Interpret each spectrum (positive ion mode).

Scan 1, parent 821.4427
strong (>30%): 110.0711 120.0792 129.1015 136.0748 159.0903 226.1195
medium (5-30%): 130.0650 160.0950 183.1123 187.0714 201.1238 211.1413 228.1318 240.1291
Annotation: Low-mass fragments fit 130.0650 C9H8N+. No formula scored well. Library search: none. It comes off at 7.3 min.

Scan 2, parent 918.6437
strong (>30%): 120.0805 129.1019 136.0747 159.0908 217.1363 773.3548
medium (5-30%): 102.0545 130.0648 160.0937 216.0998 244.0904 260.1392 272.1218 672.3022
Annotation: Low-mass fragments fit 130.0648 C9H8N+, 120.0805 C8H10N+, 102.0545 C4H8NO2+. No formula scored well. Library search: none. It comes off at 6.0 min.

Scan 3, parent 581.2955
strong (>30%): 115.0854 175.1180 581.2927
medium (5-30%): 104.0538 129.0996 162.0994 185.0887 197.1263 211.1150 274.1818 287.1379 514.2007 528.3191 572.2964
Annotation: Low-mass fragments fit 115.0854 C5H11N2O+. No formula scored well. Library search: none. It comes off at 4.0 min.

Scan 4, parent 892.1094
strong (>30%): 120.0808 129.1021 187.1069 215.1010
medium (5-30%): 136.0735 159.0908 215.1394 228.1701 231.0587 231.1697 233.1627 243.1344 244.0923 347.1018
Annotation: Low-mass fragments fit 120.0808 C8H10N+. No formula scored well. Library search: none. It comes off at 6.6 min.

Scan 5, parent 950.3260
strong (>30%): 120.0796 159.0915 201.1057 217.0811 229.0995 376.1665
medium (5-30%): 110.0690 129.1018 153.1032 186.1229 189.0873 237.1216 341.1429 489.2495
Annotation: Low-mass fragments fit 153.1032 C8H13N2O+. No formula scored well. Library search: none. It comes off at 6.3 min.

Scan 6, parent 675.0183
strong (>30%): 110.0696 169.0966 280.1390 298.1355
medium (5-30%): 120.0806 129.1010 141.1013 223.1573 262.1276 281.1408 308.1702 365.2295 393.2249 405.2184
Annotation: Low-mass fragments fit 120.0806 C8H10N+. No formula scored well. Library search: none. It comes off at 4.5 min.

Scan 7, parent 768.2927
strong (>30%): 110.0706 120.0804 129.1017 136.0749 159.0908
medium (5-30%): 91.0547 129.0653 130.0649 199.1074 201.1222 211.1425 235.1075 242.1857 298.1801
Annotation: Low-mass fragments fit 130.0649 C9H8N+, 120.0804 C8H10N+, 91.0547 C7H7+. No formula scored well. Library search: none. It comes off at 6.5 min.

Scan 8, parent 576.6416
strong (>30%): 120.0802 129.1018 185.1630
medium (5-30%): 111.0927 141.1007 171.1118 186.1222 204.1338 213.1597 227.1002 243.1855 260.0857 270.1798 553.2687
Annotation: Low-mass fragments fit 120.0802 C8H10N+, 111.0927 C6H11N2+. No formula scored well. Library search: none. It comes off at 4.8 min.

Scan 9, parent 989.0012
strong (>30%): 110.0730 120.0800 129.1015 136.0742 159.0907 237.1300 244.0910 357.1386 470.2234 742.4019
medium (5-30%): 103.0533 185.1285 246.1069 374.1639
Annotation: No formula scored well. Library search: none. It comes off at 6.8 min.

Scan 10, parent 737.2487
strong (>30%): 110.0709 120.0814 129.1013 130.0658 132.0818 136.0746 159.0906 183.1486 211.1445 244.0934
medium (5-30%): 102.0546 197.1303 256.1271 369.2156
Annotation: Low-mass fragments fit 130.0658 C9H8N+, 120.0814 C8H10N+, 102.0546 C4H8NO2+. No formula scored well. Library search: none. It comes off at 7.3 min.

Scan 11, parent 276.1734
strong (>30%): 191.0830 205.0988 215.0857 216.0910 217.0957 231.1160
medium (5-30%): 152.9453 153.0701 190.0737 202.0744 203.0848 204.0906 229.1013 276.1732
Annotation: Precursor loses C2H7N to 231.1160. Candidate ion formulas, none certain: C20H22N+ (36% of fragment height). The first would be C20H21N as [M+H]+. Assuming C20H22N+: fragment formulas: 231.1160 C18H15+, 205.0988 C16H13+, 203.0848 C16H11+, 153.0701 C12H9+. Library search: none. It comes off at 5.8 min.

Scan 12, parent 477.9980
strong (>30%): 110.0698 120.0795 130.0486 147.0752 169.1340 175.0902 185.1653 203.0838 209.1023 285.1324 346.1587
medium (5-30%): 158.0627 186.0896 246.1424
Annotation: Low-mass fragments fit 169.1340 C9H17N2O+, 147.0752 C5H11N2O3+. No formula scored well. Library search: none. It comes off at 4.0 min.

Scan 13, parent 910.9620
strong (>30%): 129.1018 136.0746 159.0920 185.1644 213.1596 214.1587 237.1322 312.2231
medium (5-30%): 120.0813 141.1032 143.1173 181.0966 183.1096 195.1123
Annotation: Low-mass fragments fit 141.1032 C7H13N2O+, 120.0813 C8H10N+. No formula scored well. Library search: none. It comes off at 6.1 min.

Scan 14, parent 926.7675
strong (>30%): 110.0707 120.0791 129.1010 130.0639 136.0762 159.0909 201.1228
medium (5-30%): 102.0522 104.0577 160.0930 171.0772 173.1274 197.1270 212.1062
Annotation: Low-mass fragments fit 136.0762 C8H10NO+. No formula scored well. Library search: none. It comes off at 7.2 min.

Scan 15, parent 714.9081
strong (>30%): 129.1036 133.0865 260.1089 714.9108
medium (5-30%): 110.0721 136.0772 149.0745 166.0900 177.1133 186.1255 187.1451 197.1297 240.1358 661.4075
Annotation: No formula scored well. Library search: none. It comes off at 5.2 min.

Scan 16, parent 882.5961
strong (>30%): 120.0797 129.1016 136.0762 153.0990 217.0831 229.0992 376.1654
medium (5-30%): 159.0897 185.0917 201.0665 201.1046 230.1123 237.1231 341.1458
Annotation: Low-mass fragments fit 136.0762 C8H10NO+. No formula scored well. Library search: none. It comes off at 6.4 min.

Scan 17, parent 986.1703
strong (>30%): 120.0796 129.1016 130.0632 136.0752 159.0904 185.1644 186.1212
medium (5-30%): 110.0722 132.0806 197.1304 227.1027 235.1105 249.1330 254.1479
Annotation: Low-mass fragments fit 132.0806 C9H10N+. No formula scored well. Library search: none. It comes off at 7.2 min.

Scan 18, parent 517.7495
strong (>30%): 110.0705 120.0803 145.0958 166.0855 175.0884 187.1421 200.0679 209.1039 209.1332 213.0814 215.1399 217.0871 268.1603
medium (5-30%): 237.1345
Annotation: Low-mass fragments fit 145.0958 C6H13N2O2+, 120.0803 C8H10N+. No formula scored well. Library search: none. It comes off at 4.3 min.

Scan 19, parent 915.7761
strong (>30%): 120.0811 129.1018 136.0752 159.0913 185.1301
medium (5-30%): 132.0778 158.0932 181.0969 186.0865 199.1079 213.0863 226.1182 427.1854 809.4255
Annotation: Low-mass fragments fit 120.0811 C8H10N+. No formula scored well. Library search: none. It comes off at 7.1 min.

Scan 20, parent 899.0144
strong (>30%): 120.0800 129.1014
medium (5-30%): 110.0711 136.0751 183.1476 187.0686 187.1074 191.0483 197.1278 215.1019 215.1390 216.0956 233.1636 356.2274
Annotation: No formula scored well. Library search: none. It comes off at 6.6 min.

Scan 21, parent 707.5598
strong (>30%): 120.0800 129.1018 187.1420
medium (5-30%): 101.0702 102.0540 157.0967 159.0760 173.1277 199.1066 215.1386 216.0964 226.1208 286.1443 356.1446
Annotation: Low-mass fragments fit 102.0540 C4H8NO2+, 101.0702 C4H9N2O+. No formula scored well. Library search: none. It comes off at 6.6 min.

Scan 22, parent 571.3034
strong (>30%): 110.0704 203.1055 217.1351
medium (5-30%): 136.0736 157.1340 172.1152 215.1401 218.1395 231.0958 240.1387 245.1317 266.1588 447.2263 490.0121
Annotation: Low-mass fragments fit 157.1340 C8H17N2O+. No formula scored well. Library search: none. It comes off at 6.2 min.

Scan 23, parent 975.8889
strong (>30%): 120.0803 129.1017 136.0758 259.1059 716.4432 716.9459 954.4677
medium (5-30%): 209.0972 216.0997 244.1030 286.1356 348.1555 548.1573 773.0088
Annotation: Low-mass fragments fit 120.0803 C8H10N+. No formula scored well. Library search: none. It comes off at 6.6 min.

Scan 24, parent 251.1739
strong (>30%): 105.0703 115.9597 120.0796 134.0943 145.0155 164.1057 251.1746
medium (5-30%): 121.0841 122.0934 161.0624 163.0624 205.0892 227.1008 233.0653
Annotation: Best ion formula, uncertain: C14H23N2O2+. This scan alone may not settle the call. Much of the strong signal is not assigned to this ion. It comes off at 3.4 min.

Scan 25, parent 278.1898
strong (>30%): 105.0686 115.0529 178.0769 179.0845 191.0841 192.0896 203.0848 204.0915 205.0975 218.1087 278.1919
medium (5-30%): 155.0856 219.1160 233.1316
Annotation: Composition C20H24N+; not identified further. It comes off at 6.0 min.

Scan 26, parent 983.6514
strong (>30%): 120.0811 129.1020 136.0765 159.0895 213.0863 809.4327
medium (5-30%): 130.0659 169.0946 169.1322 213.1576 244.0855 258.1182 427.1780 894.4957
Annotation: Low-mass fragments fit 136.0765 C8H10NO+, 130.0659 C9H8N+, 120.0811 C8H10N+. No formula scored well. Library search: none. It comes off at 7.1 min.

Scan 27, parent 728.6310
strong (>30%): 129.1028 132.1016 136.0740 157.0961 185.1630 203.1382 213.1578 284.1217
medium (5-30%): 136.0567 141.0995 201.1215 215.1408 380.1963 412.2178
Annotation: No formula scored well. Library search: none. It comes off at 4.1 min.

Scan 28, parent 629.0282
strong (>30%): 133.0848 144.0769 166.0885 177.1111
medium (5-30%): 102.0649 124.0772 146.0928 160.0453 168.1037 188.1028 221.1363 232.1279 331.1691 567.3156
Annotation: Low-mass fragments fit 102.0649 C3H8N3O+. No formula scored well. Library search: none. It comes off at 5.6 min.

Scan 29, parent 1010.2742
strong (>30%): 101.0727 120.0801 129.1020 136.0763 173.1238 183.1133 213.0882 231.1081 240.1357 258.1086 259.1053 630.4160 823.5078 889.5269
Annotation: Low-mass fragments fit 136.0763 C8H10NO+, 120.0801 C8H10N+. No formula scored well. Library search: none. It comes off at 6.6 min.

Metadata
Organism or sample type: Homo sapiens
MS platform: maXis
This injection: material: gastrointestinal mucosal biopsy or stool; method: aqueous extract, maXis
Project: Human dataset
